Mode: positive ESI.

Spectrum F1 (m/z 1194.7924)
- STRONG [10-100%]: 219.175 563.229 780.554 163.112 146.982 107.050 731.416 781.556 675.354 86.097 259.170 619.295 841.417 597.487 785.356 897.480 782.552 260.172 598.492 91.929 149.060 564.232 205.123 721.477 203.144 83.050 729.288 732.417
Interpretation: Small ions: 86.097 C5H12N+. Formula: undetermined. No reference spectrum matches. Eluted at 12.5 min.

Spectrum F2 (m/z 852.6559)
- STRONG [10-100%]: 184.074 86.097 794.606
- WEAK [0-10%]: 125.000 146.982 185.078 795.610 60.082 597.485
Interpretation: Best ion formula, uncertain: C49H91NO8P+. Eluted at 12.7 min.

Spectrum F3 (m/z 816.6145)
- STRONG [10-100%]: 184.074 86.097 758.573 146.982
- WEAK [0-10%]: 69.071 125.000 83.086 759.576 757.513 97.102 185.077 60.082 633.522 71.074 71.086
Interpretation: Small ions: 86.097 C5H12N+, 83.086 C6H11+, 69.071 C5H9+. Formula: undetermined. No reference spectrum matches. Eluted at 12.8 min.

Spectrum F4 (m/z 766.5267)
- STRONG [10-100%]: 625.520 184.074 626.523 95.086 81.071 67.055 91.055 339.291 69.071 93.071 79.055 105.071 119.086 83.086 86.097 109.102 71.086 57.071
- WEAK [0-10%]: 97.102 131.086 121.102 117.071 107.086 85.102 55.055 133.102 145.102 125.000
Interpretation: Small ions: 95.086 C7H11+, 81.071 C6H9+, 67.055 C5H7+. Formula: undetermined. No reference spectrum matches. Eluted at 12.5 min.

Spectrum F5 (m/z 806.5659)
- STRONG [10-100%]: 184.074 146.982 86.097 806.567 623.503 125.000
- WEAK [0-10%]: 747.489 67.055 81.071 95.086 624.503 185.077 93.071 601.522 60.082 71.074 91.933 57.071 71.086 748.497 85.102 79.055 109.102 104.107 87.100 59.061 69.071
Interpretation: Best ion formula, uncertain: C44H82NNaO8P+. Likely class: Glycerophospholipids. Eluted at 12.8 min.

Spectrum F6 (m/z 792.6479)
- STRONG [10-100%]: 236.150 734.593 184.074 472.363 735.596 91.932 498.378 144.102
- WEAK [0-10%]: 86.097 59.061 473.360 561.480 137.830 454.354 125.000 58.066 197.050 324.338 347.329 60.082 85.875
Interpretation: Small ions: 86.097 C5H12N+, 59.061 C2H7N2+, 58.066 C3H8N+. Formula: undetermined. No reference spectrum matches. Eluted at 12.0 min.

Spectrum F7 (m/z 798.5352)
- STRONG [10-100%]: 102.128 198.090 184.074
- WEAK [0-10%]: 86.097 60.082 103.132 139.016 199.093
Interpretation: Small ions: 102.128 C6H16N+, 86.097 C5H12N+, 60.082 C3H10N+. Formula: undetermined. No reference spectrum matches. Eluted at 12.4 min.

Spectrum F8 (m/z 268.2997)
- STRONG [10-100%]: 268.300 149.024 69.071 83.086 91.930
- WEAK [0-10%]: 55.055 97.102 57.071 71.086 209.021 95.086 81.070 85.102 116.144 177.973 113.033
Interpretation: Ion formula C18H38N+; adduct and structure open. Eluted at 12.0 min.

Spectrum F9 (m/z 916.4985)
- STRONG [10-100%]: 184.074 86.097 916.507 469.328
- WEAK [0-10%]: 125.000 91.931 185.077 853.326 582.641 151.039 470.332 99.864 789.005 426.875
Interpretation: Best ion formula, uncertain: C48H78KNO11P+. The selected precursor is its M+2 isotope peak. Eluted at 11.5 min.

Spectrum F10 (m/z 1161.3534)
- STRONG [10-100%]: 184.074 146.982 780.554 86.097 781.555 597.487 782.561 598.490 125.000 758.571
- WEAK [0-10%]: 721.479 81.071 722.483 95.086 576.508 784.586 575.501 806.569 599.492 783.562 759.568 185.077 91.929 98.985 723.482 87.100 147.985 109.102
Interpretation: Small ions: 95.086 C7H11+, 86.097 C5H12N+, 81.071 C6H9+. Formula: undetermined. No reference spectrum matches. Eluted at 12.5 min.

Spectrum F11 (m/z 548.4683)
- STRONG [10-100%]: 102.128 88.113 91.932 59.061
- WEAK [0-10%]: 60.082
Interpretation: Small ions: 102.128 C6H16N+, 88.113 C5H14N+, 59.061 C2H7N2+. Formula: undetermined. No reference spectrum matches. Eluted at 12.1 min.

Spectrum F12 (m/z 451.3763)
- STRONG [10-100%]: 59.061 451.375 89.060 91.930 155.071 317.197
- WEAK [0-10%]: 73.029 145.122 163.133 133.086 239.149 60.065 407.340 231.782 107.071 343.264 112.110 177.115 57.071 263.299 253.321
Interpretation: Small ions: 89.060 C4H9O2+, 73.029 C3H5O2+, 59.061 C2H7N2+. Formula: undetermined. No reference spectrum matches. Eluted at 11.8 min.

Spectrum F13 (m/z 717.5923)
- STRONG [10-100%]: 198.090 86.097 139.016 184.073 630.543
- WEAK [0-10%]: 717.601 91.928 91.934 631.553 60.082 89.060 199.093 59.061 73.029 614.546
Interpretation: Likely formula C40H82N2O6P ([M]+, ion C40H82N2O6P+). Eluted at 12.0 min.

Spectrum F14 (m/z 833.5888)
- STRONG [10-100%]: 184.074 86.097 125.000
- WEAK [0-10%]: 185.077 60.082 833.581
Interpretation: Likely the lipid PC 40:7 (C48H82NO8P, [M+H]+). The selected precursor is its M+1 isotope peak. Eluted at 12.1 min.

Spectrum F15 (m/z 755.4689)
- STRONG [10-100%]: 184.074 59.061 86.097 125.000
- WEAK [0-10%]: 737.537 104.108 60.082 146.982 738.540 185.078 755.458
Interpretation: Small ions: 86.097 C5H12N+, 59.061 C2H7N2+. Formula: undetermined. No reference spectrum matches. Eluted at 12.4 min.

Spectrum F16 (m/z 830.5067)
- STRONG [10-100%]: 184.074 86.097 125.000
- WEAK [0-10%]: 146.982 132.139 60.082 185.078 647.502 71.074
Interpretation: Small ions: 132.139 C7H18NO+, 86.097 C5H12N+. Formula: undetermined. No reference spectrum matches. Eluted at 12.5 min.

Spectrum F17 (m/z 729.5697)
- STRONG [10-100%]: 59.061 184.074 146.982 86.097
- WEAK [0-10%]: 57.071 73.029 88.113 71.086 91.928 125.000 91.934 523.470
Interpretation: Small ions: 86.097 C5H12N+, 59.061 C2H7N2+, 57.071 C4H9+. Formula: undetermined. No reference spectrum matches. Eluted at 12.2 min.

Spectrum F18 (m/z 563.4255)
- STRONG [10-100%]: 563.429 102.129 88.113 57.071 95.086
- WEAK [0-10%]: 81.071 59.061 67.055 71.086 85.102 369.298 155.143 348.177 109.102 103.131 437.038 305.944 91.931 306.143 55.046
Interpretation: Best ion formula, uncertain: C32H60NaO6+. This ion alone may not settle the call. Eluted at 12.7 min.

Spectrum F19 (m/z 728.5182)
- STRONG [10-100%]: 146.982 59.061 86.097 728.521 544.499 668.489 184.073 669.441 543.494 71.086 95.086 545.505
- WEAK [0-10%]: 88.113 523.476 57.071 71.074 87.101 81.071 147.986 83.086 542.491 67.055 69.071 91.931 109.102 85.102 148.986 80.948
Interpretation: Likely formula C38H76NO8P ([M+Na]+, ion C38H76NNaO8P+). Likely class: Glycerophospholipids. Eluted at 12.2 min.

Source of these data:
Organism: Homo sapiens
MS platform: Q-Exactive
Preparation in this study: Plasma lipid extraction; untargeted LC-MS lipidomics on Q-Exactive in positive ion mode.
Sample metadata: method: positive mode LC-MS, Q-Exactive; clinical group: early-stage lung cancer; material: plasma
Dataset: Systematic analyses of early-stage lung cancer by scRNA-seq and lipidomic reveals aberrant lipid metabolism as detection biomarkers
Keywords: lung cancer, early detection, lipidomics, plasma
